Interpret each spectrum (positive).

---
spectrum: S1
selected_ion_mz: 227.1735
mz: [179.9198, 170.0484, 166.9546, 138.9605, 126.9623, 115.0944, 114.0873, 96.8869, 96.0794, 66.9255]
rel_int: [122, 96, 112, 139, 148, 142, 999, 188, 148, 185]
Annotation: Tentative composition C12H23N2O2+. A better scan would help confirm this. Much of the strong signal is not assigned to this ion. RT 2.6 min.

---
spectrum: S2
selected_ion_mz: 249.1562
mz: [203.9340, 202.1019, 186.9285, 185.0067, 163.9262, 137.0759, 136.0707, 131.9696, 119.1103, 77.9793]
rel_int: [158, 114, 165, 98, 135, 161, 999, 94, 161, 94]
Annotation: Composition C12H22N2NaO2+; not identified further. A better scan would help confirm this. Much of the strong signal is not assigned to this ion. RT 2.7 min.

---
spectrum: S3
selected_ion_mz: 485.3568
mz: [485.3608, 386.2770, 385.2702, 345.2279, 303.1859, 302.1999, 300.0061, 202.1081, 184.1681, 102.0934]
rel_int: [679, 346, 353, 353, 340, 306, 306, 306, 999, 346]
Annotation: Tentative composition C26H49N2O6+. A better scan would help confirm this. (p = 0.62). RT 2.8 min.
Possible structures for C26H48N2O6 [M+H]+ (probability): CC1(C)CC(OC(=O)CCC(=O)OC2CC(C)(C)N(CCO)C(C)(C)C2)CC(C)(C)N1CCO: 0.38 | none of these: 0.62
Peaks: 485.3608 C26H49N2O6+ precursor | 345.2279 C18H33O6+ loss of C8H16N2 | 202.1081 C9H16NO4+ | 184.1681 C11H22NO+

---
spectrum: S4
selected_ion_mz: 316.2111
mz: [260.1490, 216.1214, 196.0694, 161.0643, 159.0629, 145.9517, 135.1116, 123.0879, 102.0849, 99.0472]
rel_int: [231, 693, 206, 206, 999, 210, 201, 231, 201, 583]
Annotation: Likely formula C16H29NO5 ([M+H]+, ion C16H30NO5+). Much of the strong signal is not assigned to this ion. RT 2.9 min.

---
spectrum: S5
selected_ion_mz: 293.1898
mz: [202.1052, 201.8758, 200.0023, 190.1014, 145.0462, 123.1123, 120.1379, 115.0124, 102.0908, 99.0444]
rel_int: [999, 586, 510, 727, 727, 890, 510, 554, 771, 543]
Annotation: Tentative composition C16H25N2O3+. A better scan would help confirm this. Much of the strong signal is not assigned to this ion. RT 3.0 min.

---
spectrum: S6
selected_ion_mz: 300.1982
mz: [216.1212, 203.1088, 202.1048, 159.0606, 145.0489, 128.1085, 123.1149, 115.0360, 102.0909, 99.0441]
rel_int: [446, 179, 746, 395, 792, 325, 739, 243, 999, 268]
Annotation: Reads as magnesium adduct ion (MgC12H31NO4Na+). (p = 0.56). RT 3.1 min.

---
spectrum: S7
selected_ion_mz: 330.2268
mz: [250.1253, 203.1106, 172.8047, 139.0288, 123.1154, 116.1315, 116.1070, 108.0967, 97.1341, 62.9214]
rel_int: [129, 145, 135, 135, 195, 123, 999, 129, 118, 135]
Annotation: Composition C17H32NO5+; not identified further. A better scan would help confirm this. Much of the strong signal is not assigned to this ion. RT 3.1 min.

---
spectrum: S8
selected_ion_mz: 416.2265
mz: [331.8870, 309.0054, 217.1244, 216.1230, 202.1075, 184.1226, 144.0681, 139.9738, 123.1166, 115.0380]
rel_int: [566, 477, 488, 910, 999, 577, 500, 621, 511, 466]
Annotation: Composition C20H34NO8+; not identified further. A better scan would help confirm this. Much of the strong signal is not assigned to this ion. RT 3.2 min.

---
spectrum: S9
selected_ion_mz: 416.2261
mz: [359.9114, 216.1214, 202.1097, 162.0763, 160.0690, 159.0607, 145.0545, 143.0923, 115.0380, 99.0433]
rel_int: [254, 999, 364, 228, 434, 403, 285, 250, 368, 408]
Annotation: Composition C20H34NO8+; not identified further. A better scan would help confirm this. Much of the strong signal is not assigned to this ion. RT 3.2 min.

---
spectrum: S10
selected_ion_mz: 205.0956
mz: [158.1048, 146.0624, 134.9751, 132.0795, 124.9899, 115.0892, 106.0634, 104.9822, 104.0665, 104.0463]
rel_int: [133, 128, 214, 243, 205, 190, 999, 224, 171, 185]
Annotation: Composition C11H13N2O2+; not identified further. A better scan would help confirm this. Much of the strong signal is not assigned to this ion. RT 3.5 min.

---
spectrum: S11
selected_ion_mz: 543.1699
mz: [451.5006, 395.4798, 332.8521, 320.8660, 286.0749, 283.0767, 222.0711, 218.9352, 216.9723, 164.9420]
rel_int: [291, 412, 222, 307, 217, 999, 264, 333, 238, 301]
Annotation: Tentative composition C24H24N8NaO6+. Another ion of the same compound would help confirm this. Much of the strong signal is not assigned to this ion. RT 3.5 min.

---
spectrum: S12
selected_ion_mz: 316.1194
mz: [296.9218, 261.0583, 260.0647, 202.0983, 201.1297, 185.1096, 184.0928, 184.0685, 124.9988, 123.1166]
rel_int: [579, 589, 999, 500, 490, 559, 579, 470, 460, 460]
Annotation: Tentative composition C17H19ClN3O+. Much of the strong signal is not assigned to this ion. RT 3.5 min.

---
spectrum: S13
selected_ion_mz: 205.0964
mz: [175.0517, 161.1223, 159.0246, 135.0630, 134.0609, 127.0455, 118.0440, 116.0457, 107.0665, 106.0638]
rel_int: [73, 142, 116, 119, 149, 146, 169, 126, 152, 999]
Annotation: Tentatively Ethotoin, CCN1C(=O)NC(c2ccccc2)C1=O (C11H12N2O2, [M+H]+). (p = 0.69). RT 3.7 min.
Possible structures for C11H12N2O2 [M+H]+ (probability): Ethotoin, CCN1C(=O)NC(c2ccccc2)C1=O: 0.69 | none of these: 0.31
Peaks: 175.0517 C9H7N2O2+ loss of C2H6 | 134.0609 C8H8NO+ loss of C3H5NO | 106.0638 C7H8N+ loss of C4H5NO2

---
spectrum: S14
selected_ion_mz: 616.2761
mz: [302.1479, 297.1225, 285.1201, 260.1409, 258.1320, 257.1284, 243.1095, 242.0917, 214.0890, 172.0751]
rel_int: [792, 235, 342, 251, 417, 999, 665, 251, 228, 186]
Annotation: Tentative composition C33H38N5O7+. (p = 0.63). RT 3.8 min.
Possible structures for C33H37N5O7 [M+H]+ (probability): CN1CC(C(=O)NC2(C)OC3(O)C4CCCN4C(=O)C(Cc4ccccc4)N3C2=O)CC2c3cccc(NC=O)c3C(=O)CC21: 0.18 | CN1CC(O)(C(=O)NC2(C)OC3(O)C4CCCN4C(=O)C(Cc4ccccc4)N3C2=O)C(O)C2=C3C=CC=C4NC=C(CC21)C43: 0.09 | none of these: 0.73
Peaks: 297.1225 C17H17N2O3+ | 257.1284 C15H17N2O2+ | 242.0917 C13H12N3O2+ | 172.0751 C11H10NO+

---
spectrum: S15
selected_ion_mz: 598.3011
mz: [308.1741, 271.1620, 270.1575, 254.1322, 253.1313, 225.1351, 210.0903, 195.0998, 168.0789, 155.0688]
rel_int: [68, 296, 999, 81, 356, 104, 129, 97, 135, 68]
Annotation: [M+H]+ of C34H39N5O5; probably CCC1(NC(=O)C2CC3c4cccc5[nH]cc(c45)CC3N(C)C2)OC2(O)C3CCCN3C(=O)C(Cc3ccccc3)N2C1=O or a near isomer. (p = 0.75). RT 4.1 min.
Possible structures for C34H39N5O5 [M+H]+ (probability): CCC1(NC(=O)C2CC3c4cccc5[nH]cc(c45)CC3N(C)C2)OC2(O)C3CCCN3C(=O)C(Cc3ccccc3)N2C1=O: 0.75 | none of these: 0.25
Peaks: 225.1351 C10H17N4O2+ | 210.0903 C14H12NO+ | 195.0998 C11H15O3+ | 168.0789 C12H10N+ | 155.0688 C8H11O3+

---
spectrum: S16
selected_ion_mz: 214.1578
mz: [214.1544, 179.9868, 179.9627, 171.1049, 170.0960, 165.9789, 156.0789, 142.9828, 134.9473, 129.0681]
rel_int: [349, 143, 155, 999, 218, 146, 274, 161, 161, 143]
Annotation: Tentative composition C15H20N+. A better scan would help confirm this. (p = 0.70). RT 4.5 min.
Possible structures for C15H19N [M+H]+ (probability): Herbindole A, Cc1c2c(c3[nH]ccc3c1C)C(C)CC2C: 0.07 | 4-ethyl-6,8-dimethyl-1,6,7,8-tetrahydrocyclopenta[g]indole, CCc1cc2c(c3[nH]ccc13)C(C)CC2C: 0.06 | CC=Cc1c(CC)c2n3c1C=CC3CCC2 (in silico): 0.03 | none of these: 0.84
Peaks: 170.0960 C12H12N+ loss of C3H8 | 156.0789 C11H10N+ loss of C4H10 | 129.0681 C10H9+ loss of C5H11N

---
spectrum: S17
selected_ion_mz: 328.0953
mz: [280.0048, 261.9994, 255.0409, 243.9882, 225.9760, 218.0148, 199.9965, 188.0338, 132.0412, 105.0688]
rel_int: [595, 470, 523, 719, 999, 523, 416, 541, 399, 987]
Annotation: Tentative composition C19H15NNaO3+. Another ion of the same compound would help confirm this. Much of the strong signal is not assigned to this ion. RT 4.6 min.

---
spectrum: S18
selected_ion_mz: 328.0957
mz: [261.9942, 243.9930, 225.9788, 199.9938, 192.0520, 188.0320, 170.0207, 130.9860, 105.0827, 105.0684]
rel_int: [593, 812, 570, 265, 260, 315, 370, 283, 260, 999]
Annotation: Tentative composition C19H15NNaO3+. Another ion of the same compound would help confirm this. Much of the strong signal is not assigned to this ion. RT 4.6 min.

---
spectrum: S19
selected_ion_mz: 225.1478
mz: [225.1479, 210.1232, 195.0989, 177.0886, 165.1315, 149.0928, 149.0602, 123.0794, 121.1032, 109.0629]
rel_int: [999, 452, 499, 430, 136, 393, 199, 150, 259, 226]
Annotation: Tentative composition C13H21O3+. A better scan would help confirm this. RT 4.7 min.

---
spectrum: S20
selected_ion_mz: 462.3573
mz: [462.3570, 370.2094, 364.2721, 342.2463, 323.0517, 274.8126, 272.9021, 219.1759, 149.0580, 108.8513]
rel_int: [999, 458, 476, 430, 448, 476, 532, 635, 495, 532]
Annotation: Tentative composition C28H48NO4+. A better scan would help confirm this. Much of the strong signal is not assigned to this ion. RT 4.8 min.

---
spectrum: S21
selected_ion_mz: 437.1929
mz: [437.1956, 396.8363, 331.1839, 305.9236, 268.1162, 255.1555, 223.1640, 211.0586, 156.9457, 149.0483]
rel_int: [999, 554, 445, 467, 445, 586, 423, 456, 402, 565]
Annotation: Tentative composition C24H30NaO6+. Another ion of the same compound would help confirm this. Much of the strong signal is not assigned to this ion. RT 5.1 min.

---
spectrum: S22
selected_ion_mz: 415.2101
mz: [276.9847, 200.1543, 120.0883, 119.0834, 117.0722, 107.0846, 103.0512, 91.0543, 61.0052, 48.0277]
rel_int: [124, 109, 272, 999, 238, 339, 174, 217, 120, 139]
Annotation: Tentative composition C24H31O6+. (p = 0.84). RT 5.2 min.
Peaks: 119.0834 C9H11+ | 107.0846 C8H11+ | 91.0543 C7H7+

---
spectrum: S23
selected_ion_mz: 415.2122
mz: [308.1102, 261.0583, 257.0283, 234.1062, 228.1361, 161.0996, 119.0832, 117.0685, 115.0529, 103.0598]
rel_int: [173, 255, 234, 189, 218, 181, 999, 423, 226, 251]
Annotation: Tentative composition C22H32NaO6+. A better scan would help confirm this. RT 5.3 min.

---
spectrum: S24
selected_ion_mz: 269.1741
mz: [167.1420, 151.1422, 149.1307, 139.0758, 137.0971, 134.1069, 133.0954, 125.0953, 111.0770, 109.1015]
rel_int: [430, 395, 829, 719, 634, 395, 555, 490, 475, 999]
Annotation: Tentative composition C15H25O4+. (p = 0.84). RT 5.4 min.
Peaks: 167.1420 C11H19O+ loss of C4H6O3 | 149.1307 C11H17+ loss of C4H8O4 | 139.0758 C8H11O2+ loss of C7H14O2 | 137.0971 C9H13O+ loss of C6H12O3 | 125.0953 C8H13O+ loss of C7H12O3 | 109.1015 C8H13+ loss of C7H12O4

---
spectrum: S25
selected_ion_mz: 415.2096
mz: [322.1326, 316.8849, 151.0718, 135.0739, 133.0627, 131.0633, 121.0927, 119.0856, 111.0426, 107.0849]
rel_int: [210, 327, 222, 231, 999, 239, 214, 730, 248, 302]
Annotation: Tentative composition C24H31O6+. A better scan would help confirm this. Much of the strong signal is not assigned to this ion. RT 5.5 min.

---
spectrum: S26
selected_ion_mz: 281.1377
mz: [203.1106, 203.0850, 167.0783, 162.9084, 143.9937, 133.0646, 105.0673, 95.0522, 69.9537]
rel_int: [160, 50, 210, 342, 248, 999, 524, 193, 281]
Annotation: Tentative composition C15H21O5+. Much of the strong signal is not assigned to this ion. RT 5.5 min.

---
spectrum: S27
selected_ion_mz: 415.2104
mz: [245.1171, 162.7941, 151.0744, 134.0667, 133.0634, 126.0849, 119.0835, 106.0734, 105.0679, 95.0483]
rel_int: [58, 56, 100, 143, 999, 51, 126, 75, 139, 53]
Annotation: Likely formula C22H32O6 ([M+Na]+, ion C22H32NaO6+). A better scan would help confirm this. (p = 0.75). RT 5.5 min.
Possible structures for C22H32O6 [M+Na]+ (probability): CC(=O)OCC(=CC(=O)O)CCC1C(C=O)=CC(O)C2C(C)(C)CCCC12C: 0.24 | none of these: 0.76
Peaks: 245.1171 C15H17O3+ loss of C7H15NaO3

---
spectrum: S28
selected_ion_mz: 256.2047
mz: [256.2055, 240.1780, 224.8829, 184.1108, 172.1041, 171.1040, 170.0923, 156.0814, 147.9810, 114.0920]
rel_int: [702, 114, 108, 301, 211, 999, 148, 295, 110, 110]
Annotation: Tentative composition C18H26N+. (p = 0.80). RT 5.6 min.
Peaks: 256.2055 C18H26N+ precursor | 184.1108 C13H14N+ loss of C5H12 | 156.0814 C11H10N+ loss of C7H16

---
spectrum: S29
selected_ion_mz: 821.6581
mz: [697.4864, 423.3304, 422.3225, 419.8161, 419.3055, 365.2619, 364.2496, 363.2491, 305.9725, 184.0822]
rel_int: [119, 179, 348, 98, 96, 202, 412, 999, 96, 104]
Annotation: Likely the lipid CAR 16:0 (C23H45NO4, [2M+Na]+). Another ion of the same compound would help confirm this. (p = 0.72). RT 5.8 min.
Peaks: 184.0822 C5H14NO6+

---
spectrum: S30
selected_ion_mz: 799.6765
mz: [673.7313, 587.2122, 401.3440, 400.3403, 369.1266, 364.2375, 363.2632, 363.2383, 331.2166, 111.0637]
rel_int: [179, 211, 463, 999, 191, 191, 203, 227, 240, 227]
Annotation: A weak lead: CAR 16:0, C23H45NO4, [2M+H]+. Another ion of the same compound would help confirm this. (p = 0.60). RT 5.8 min.
Peaks: 400.3403 C23H46NO4+ | 331.2166 C23H27N2+

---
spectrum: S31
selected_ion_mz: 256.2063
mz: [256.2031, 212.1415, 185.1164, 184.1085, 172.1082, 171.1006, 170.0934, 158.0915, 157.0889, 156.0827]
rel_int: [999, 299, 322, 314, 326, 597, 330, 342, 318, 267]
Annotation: Tentative composition C18H26N+. A better scan would help confirm this. Much of the strong signal is not assigned to this ion. RT 5.8 min.

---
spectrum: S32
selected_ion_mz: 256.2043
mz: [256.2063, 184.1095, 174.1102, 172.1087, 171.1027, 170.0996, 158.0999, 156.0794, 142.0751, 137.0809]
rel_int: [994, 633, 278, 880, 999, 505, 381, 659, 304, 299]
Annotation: Tentative composition C18H26N+. A better scan would help confirm this. Much of the strong signal is not assigned to this ion. RT 5.8 min.

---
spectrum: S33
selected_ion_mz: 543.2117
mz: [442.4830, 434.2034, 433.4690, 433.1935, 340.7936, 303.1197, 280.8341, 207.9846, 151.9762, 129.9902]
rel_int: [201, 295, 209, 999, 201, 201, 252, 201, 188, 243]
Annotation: Tentative composition C28H37ClNaO7+. Another ion of the same compound would help confirm this. RT 5.8 min.

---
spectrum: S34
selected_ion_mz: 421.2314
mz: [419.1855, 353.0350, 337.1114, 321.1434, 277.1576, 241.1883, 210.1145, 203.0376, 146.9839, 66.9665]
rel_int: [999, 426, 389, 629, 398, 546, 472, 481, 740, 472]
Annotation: Tentative composition C18H39NaO7P+. Much of the strong signal is not assigned to this ion. RT 6.0 min.

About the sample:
Instrument: maXis
Study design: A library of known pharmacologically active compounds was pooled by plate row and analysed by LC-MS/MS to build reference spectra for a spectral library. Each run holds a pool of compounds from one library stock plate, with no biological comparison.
Extract: methanol
Dose: 10 µM
Run type: standard
Title: NIH Pharmacologically Active Library
